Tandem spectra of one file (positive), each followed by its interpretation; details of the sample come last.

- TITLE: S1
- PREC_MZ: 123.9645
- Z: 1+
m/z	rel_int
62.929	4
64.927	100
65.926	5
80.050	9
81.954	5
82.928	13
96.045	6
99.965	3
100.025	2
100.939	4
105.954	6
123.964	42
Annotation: Likely inorganic or metal-containing ion. (p = 0.80). Elutes at 18.8 min. Energy setting: 53.

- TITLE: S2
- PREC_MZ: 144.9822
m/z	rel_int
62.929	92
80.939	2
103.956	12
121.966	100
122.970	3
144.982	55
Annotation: Likely inorganic or metal-containing ion. (p = 0.80). Elutes at 18.9 min. Energy setting: 53.

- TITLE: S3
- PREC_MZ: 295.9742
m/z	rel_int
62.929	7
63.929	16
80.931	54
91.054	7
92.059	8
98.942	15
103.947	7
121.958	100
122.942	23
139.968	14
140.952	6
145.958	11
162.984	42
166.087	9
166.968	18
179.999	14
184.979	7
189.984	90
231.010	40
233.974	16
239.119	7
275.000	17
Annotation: Likely inorganic or metal-containing ion. (p = 0.65). Elutes at 19.0 min. Energy setting: 53.

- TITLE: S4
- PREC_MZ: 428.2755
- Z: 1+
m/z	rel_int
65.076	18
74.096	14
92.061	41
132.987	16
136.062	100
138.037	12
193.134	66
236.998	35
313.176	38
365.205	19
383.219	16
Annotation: Composition C21H38N3O6+; not identified further. Another ion of the same compound would help confirm this. Elutes at 19.0 min. Energy setting: 53.

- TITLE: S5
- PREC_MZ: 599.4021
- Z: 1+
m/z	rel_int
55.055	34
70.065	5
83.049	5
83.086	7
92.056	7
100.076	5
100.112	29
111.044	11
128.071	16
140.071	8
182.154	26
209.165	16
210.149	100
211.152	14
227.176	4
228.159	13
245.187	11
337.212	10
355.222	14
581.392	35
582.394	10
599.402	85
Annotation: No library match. Tentative formulas, best first: C30H55N4O8+, score 0.60. Top candidate: [M+H]+ of C30H54N4O8. Under C30H55N4O8+: fragment formulas: 581.392 C30H53N4O7+, 355.222 C18H31N2O5+, 337.212 C18H29N2O4+, 245.187 C12H25N2O3+, 228.159 C12H22NO3+, 227.176 C12H23N2O2+, 210.149 C12H20NO2+, 209.165 C12H21N2O+, 182.154 C11H20NO+, 140.071 C7H10NO2+, 128.071 C6H10NO2+, 111.044 C6H7O2+, 100.112 C6H14N+, 100.076 C5H10NO+, 83.086 C6H11+, 83.049 C5H7O+, 70.065 C4H8N+, 55.055 C4H7+. Mass differences fit H2O to 581.392. Elutes at 19.0 min. Energy setting: 53.

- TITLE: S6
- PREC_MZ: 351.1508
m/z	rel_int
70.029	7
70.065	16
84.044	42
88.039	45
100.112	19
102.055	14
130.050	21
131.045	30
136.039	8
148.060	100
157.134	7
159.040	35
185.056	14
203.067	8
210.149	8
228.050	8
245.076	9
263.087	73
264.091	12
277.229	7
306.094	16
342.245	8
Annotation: Tentative composition C12H23N4O8+. (p = 0.52). Elutes at 18.9 min. Energy setting: 53.
Peak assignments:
- 306.094 C10H16N3O8+ loss of C2H7N
- 263.087 C9H15N2O7+ loss of C3H8N2O
- 245.076 C9H13N2O6+ loss of C3H10N2O2
- 228.050 C9H10NO6+ loss of C3H13N3O2
- 203.067 C7H11N2O5+ loss of C5H12N2O3
- 185.056 C7H9N2O4+ loss of C5H14N2O4
- 159.040 C5H7N2O4+ loss of C7H16N2O4
- 157.134 C8H17N2O+ loss of C4H6N2O7
- 148.060 C5H10NO4+
- 136.039 C7H6NO2+
- 131.045 C4H7N2O3+
- 130.050 C5H8NO3+
- 102.055 C4H8NO2+
- 100.112 C6H14N+
- 88.039 C3H6NO2+
- 84.044 C4H6NO+
- 70.065 C4H8N+
- 70.029 C3H4NO+

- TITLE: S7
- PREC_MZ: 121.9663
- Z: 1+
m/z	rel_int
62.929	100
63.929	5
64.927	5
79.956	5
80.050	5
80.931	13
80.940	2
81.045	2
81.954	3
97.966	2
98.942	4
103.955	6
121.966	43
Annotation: Likely inorganic or metal-containing ion. (p = 0.80). Elutes at 18.9 min. Energy setting: 53.

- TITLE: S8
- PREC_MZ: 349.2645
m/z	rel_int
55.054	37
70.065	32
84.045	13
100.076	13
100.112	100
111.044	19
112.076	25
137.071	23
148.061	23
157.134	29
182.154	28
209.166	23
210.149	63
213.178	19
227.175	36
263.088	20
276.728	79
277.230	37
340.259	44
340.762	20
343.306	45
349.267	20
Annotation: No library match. Formula: undetermined. Fragments with one fitting formula: 157.134 C8H17N2O+, 148.061 C5H10NO4+, 137.071 C7H9N2O+, 112.076 C6H10NO+, 111.044 C6H7O2+, 100.112 C6H14N+, 100.076 C5H10NO+, 84.045 C4H6NO+, 70.065 C4H8N+, 55.054 C4H7+. Possible markers: 70.065 (proline immonium). Elutes at 18.9 min. Energy setting: 53.

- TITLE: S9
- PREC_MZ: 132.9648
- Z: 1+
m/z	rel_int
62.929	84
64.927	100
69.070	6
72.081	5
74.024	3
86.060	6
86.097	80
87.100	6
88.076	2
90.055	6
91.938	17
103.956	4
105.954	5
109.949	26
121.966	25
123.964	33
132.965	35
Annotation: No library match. Formula: undetermined. Elutes at 19.0 min. Energy setting: 53.

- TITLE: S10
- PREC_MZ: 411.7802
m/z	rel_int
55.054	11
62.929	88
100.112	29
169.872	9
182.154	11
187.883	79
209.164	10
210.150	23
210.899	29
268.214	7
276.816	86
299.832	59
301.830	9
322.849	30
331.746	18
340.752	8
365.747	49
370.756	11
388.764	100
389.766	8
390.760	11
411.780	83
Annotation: Likely inorganic or metal-containing ion. (p = 0.80). Elutes at 19.0 min. Energy setting: 53.

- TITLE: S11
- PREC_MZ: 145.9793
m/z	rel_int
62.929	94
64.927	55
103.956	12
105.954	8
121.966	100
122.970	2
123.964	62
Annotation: Likely inorganic or metal-containing ion. (p = 0.80) The spectrum may be mixed. Elutes at 18.8 min. Energy setting: 53.

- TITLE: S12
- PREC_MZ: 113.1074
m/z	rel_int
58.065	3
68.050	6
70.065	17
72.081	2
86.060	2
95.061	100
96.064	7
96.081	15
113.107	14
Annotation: Tentative composition C6H13N2+. Another ion of the same compound would help confirm this. Some main peaks are unassigned, so the spectrum may be mixed. Elutes at 19.0 min. Energy setting: 53.

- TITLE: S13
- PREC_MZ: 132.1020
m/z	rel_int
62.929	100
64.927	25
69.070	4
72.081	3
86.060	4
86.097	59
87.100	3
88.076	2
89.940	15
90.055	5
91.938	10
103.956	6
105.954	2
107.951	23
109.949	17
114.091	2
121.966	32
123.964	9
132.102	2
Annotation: Likely formula C6H13NO2 ([M+H]+, ion C6H14NO2+). Some main peaks are unassigned, so the spectrum may be mixed. Elutes at 19.0 min. Energy setting: 53.

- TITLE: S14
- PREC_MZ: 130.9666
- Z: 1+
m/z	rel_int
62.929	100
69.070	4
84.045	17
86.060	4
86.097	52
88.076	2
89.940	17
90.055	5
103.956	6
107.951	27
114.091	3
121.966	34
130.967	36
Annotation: Reads as copper adduct ion (CuC3H4N2+). (p = 0.96). Elutes at 18.9 min. Energy setting: 53.

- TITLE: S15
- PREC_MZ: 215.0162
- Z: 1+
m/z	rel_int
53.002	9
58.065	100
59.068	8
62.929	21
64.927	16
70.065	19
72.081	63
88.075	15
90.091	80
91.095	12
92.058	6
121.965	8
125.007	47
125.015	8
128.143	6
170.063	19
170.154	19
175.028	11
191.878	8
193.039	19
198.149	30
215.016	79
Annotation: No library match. Formula: undetermined. Elutes at 18.9 min. Energy setting: 53.

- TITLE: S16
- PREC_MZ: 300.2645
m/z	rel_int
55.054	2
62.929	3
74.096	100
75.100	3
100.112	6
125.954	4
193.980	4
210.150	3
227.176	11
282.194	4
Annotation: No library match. Tentative formulas, best first: C16H34N3O2+, score 0.67. Top candidate: [M+H]+ of C16H33N3O2. Under C16H34N3O2+: main product ions: 227.176 C12H23N2O2+, 100.112 C6H14N+, 74.096 C4H12N+. Elutes at 18.9 min. Energy setting: 53.

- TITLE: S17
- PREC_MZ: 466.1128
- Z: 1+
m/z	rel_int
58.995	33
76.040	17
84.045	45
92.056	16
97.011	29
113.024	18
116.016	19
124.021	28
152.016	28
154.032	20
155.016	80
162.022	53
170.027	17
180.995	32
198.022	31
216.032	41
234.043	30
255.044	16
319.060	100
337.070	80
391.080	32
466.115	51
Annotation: Likely formula C16H23N3O11S ([M+H]+, ion C16H24N3O11S+). (p = 0.82). Elutes at 19.0 min. Energy setting: 53.
Peak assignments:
- 466.115 precursor
- 391.080 C14H19N2O9S+ loss of C2H5NO2
- 337.070 C11H17N2O8S+ loss of C5H7NO3
- 319.060 C11H15N2O7S+ loss of C5H9NO4
- 255.044 C10H11N2O4S+
- 234.043 C8H12NO5S+
- 216.032 C8H10NO4S+
- 198.022 C8H8NO3S+
- 180.995 C8H5O3S+
- 170.027 C7H8NO2S+
- 162.022 C5H8NO3S+
- 155.016 C7H7O2S+
- 154.032 C7H8NOS+
- 152.016 C7H6NOS+
- 124.021 C6H6NS+
- 116.016 C4H6NOS+
- 113.024 C5H5O3+
- 97.011 C5H5S+
- 84.045 C4H6NO+
- 76.040 C2H6NO2+
- 58.995 C2H3S+

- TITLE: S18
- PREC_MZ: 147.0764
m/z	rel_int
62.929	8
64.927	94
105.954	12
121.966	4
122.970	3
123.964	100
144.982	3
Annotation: Tentative composition C5H11N2O3+. This spectrum alone may not be enough to confirm it. Some main peaks are unassigned, so the spectrum may be mixed. The spectrum may be mixed. Elutes at 18.9 min. Energy setting: 53.

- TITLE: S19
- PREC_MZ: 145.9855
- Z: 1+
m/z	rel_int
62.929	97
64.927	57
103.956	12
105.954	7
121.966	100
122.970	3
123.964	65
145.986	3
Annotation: Likely inorganic or metal-containing ion. (p = 0.80). Elutes at 18.9 min. Energy setting: 53.

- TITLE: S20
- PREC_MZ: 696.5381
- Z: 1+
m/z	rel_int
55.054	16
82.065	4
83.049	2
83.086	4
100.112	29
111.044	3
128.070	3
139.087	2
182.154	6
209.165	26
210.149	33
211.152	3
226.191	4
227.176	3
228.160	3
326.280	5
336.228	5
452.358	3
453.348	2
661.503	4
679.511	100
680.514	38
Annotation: [M+NH4]+ of C36H66N6O6; a weak lead is O=C1CCCCC(=O)NCCCCCCNC(=O)CCCCC(=O)NCCCCCCNC(=O)CCCCC(=O)NCCCCCCN1 or something close to it. (p = 0.51). Elutes at 19.0 min. Energy setting: 53.
Peak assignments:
- 679.511 C36H67N6O6+ loss of NH3
- 661.503 C36H65N6O5+ loss of H2O + NH3
- 336.228 C18H30N3O3+
- 326.280 C18H36N3O2+
- 226.191 C12H24N3O+
- 210.149 C12H20NO2+
- 209.165 C12H21N2O+
- 182.154 C11H20NO+
- 100.112 C6H14N+
- 55.054 C4H7+
Possible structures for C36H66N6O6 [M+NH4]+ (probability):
- O=C1CCCCC(=O)NCCCCCCNC(=O)CCCCC(=O)NCCCCCCNC(=O)CCCCC(=O)NCCCCCCN1 0.36
- something else 0.64

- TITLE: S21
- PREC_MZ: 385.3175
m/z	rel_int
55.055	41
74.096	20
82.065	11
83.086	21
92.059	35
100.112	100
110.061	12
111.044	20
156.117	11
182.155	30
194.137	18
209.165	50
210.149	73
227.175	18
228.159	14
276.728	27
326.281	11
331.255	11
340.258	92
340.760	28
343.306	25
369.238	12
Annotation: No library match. Formula: undetermined. Fragments with one fitting formula: 111.044 C6H7O2+, 110.061 C6H8NO+, 100.112 C6H14N+, 83.086 C6H11+, 82.065 C5H8N+, 74.096 C4H12N+, 55.055 C4H7+. Elutes at 19.0 min. Energy setting: 53.

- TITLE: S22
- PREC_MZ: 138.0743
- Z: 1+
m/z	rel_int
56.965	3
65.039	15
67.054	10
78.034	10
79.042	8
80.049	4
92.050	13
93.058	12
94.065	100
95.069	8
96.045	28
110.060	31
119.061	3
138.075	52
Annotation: [M]+ of C7H9N2O, probably 1-Methylnicotinamide, C[n+]1cccc(C(N)=O)c1. What was isolated is the M+1 isotope of that ion. (p = 0.83). Elutes at 18.9 min. Energy setting: 53.

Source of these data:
Acquired on: Thermo Q Exactive Orbitrap
Run details: run type: pooled QC; method: MS/MS positive mode; chromatography: HILIC; SeQuant ZIC-pHILIC (150 x 4.2 mm, 5 um); material: Cultured cells
Title: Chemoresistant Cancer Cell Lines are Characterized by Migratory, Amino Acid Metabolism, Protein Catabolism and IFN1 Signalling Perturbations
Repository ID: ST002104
